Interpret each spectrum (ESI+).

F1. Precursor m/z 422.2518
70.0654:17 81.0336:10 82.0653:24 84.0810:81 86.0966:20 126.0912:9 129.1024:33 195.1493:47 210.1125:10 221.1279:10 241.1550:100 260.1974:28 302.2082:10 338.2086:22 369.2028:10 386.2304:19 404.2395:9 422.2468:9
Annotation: C18H36N3O8+; most likely C18H35N3O8 as [M+H]+. No structure assigned. Class: Carboxylic acids and derivatives. tR 1.0 min.
Annotated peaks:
70.0654: C4H8N+
81.0336: C5H5O+
82.0653: C5H8N+
84.0810: C5H10N+
86.0966: C5H12N+
126.0912: C7H12NO+
129.1024: C6H13N2O+
195.1493: C11H19N2O+
210.1125: C11H16NO3+
221.1279: C12H17N2O2+
241.1550: C12H21N2O3+
260.1974: C12H26N3O3+
302.2082: C14H28N3O4+
338.2086: C17H28N3O4+
369.2028: C18H29N2O6+
404.2395: C18H34N3O7+
422.2468: precursor

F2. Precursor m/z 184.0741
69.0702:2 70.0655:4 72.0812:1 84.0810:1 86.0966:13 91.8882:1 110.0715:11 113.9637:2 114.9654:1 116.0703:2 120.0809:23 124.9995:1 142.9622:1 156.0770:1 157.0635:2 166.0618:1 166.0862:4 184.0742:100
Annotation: Precursor loses H3PO4 to 86.0966. Low-mass fragments fit 120.0809 C8H10N+, 86.0966 C5H12N+, 70.0655 C4H8N+, 69.0702 C5H9+. Possible markers: 120.0809 (phenylalanine immonium), 70.0655 (proline immonium). tR 1.1 min.

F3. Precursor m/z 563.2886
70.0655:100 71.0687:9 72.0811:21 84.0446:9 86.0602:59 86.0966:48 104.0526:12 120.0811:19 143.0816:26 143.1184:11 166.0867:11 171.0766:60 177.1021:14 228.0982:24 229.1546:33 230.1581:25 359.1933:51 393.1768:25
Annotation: Low-mass fragments fit 171.0766 C7H11N2O3+, 166.0867 C9H12NO2+, 143.1184 C7H15N2O+, 143.0816 C6H11N2O2+, 120.0811 C8H10N+, 86.0966 C5H12N+, 86.0602 C4H8NO+, 84.0446 C4H6NO+, 72.0811 C4H10N+, 70.0655 C4H8N+. Possible markers: 120.0811 (phenylalanine immonium), 86.0966 (leucine or isoleucine immonium), 70.0655 (proline immonium). tR 4.5 min.

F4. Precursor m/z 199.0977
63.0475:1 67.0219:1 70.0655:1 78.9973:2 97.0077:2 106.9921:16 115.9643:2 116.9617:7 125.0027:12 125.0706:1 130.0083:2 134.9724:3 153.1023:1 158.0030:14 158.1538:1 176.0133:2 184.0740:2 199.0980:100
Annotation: Not annotated. tR 8.9 min.

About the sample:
Acquired on: Q Exactive
Study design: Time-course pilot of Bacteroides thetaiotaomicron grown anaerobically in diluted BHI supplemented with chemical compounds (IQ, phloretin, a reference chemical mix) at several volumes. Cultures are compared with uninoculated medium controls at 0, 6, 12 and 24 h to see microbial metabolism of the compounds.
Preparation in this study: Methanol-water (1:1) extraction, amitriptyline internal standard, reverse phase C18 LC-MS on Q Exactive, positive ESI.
Setting: anaerobic
Treatment: IQ
Extract: methanol-water (1:1)
Method: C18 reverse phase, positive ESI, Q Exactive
Medium: diluted BHI
Time: 0 h
Run type: medium control
Project: Bacteroides thetaiotaomicron
Tags: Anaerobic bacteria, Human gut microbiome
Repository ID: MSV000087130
